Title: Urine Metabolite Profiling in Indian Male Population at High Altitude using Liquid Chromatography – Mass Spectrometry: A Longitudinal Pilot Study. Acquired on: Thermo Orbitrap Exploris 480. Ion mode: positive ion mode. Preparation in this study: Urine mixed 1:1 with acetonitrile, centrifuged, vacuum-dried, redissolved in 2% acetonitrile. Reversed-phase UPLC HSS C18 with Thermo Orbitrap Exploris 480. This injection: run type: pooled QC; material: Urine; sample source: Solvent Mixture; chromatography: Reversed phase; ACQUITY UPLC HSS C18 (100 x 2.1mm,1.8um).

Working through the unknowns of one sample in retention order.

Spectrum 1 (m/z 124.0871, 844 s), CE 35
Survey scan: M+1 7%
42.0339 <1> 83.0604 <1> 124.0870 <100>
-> Composition C6H10N3+; not identified further.
Annotated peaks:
- 124.0870 = C6H10N3+ (precursor)
- 83.0604 = C4H7N2+ loss of C2H3N
- 42.0339 = C2H4N+ loss of C4H6N2

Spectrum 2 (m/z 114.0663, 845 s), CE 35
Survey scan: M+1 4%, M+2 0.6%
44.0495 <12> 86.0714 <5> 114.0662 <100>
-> [M+H]+ of C4H7N3O, probably Creatinine, CN1CC(=O)NC1=N.
Annotated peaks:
- 114.0662 = C4H8N3O+ (precursor)
- 86.0714 = C3H8N3+ loss of CO
- 44.0495 = C2H6N+ loss of C2H2N2O
Candidates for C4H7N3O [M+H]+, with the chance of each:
- Creatinine, CN1CC(=O)NC1=N (0.85)
- not listed (0.15)

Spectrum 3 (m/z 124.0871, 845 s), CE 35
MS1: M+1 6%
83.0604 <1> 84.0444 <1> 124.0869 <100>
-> Composition C6H10N3+; not identified further. A better scan would help confirm this.

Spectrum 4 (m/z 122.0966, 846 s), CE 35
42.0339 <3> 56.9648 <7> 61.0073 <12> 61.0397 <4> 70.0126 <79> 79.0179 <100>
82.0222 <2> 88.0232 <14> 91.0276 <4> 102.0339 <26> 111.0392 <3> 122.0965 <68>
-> Ion formula probably C8H12N+. This spectrum alone may not be enough to confirm it. Much of the strong signal is not assigned to this ion. The spectrum may be mixed.

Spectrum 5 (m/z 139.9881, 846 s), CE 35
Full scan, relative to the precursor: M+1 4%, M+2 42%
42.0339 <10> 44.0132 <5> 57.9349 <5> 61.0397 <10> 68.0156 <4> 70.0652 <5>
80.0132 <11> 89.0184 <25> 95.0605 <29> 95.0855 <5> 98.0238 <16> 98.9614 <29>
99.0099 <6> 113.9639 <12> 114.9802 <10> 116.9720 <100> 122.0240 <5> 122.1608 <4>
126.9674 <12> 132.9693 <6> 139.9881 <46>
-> Low-mass fragments fit 80.0132 C4H2NO+. No confident formula. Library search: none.

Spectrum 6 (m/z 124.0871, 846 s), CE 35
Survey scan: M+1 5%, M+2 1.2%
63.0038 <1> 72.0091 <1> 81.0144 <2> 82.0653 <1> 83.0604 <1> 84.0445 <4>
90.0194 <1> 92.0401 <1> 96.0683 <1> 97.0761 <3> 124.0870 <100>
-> Composition C6H10N3+; not identified further.

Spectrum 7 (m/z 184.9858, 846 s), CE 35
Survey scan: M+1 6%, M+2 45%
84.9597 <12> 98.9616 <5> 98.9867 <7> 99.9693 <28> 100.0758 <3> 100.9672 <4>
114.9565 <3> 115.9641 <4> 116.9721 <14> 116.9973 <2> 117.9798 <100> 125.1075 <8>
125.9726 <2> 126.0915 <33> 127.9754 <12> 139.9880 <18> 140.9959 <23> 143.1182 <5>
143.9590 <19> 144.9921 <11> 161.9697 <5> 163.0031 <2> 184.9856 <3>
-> Reads as inorganic or metal-containing ion.

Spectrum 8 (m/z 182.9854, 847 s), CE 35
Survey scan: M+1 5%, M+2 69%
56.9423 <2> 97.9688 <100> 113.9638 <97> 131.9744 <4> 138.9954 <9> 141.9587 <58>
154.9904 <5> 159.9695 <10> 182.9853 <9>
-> Reads as inorganic or metal-containing ion.

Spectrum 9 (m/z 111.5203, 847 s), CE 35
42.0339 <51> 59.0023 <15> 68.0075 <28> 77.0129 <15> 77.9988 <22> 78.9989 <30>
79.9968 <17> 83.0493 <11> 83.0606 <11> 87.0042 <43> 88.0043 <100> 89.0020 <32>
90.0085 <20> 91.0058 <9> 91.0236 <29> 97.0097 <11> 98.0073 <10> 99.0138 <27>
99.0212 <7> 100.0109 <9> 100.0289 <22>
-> No confident formula. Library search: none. The spectrum may be mixed.

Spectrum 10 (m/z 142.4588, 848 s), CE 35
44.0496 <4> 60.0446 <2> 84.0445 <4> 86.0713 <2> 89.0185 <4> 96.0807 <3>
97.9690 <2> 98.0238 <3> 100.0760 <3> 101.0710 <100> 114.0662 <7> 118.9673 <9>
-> No confident formula. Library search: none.

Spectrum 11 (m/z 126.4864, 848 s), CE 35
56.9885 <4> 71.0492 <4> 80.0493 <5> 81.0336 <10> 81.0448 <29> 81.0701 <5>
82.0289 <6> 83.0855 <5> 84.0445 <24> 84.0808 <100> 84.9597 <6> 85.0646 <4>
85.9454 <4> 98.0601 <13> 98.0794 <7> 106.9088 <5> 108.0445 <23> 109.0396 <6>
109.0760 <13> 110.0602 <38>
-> No confident formula. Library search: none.

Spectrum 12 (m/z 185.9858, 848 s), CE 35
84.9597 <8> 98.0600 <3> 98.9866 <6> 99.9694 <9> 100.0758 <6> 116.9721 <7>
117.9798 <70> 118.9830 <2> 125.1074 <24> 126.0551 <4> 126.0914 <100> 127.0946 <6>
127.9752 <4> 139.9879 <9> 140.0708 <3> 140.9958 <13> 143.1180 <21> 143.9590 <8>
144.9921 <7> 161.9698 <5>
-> Reads as inorganic or metal-containing ion. A better scan would help confirm this. The spectrum may be mixed.

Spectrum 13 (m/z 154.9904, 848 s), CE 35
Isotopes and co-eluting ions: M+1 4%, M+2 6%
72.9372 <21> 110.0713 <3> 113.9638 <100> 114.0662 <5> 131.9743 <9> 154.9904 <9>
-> Reads as inorganic or metal-containing ion.

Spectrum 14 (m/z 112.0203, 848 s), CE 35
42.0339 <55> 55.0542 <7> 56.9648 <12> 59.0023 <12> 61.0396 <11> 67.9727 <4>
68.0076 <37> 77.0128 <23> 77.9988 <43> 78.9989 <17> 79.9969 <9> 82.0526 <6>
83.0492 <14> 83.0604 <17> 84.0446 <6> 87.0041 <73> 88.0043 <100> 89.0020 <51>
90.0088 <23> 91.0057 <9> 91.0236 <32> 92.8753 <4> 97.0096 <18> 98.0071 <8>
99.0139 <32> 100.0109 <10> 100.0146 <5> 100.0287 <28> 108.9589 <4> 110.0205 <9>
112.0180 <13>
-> No confident formula. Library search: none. The spectrum may be mixed.

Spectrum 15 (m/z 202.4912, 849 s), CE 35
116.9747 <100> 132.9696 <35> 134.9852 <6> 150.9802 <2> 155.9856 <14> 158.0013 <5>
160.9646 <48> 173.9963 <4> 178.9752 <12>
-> Reads as inorganic or metal-containing ion.

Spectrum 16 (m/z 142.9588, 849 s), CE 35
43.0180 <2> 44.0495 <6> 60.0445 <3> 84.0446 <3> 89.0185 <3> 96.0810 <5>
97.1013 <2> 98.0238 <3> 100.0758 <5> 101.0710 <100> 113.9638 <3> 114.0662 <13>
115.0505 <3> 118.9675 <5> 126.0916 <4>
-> No confident formula. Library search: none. The spectrum may be mixed.
